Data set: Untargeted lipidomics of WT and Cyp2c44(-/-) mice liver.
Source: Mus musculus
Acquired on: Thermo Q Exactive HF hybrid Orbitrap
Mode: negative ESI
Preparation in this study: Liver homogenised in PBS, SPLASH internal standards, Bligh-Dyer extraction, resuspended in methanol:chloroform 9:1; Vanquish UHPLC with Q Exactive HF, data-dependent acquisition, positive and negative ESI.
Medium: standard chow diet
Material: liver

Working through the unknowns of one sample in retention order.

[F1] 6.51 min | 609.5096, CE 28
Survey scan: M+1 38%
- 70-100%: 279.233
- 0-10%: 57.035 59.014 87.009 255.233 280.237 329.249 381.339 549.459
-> Ranked ion formulas (unconfirmed): C37H69O6-, score 0.70. Under C37H69O6-: peaks explained: 329.249 C22H33O2-, 279.233 C18H31O2-, 87.009 C3H3O3-, 59.014 C2H3O2-. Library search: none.

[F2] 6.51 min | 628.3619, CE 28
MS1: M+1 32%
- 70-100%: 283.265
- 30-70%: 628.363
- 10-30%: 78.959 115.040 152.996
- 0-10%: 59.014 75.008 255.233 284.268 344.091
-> Ranked ion formulas (unconfirmed): C32H55NO9P-, score 0.86. Top candidate: [M-H]- of C32H56NO9P. Under C32H55NO9P-: peaks explained: 344.091 C14H19NO7P-, 283.265 C18H35O2-, 255.233 C16H31O2-, 152.996 C3H6O5P-, 115.040 C5H7O3-, 78.959 O3P-, 59.014 C2H3O2-. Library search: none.

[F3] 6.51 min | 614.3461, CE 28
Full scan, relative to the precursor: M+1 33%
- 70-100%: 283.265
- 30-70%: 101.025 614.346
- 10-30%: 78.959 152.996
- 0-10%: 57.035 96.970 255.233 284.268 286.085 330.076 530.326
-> A weak lead: PE 24:1;O, C29H56NO9P, [M+Na-2H]-. This ion alone may not settle the call. (p = 0.78).
Annotated peaks: 614.346 = C29H54NNaO9P- (precursor); 283.265 = C18H35O2-; 101.025 = C4H5O3-; 78.959 = O3P-
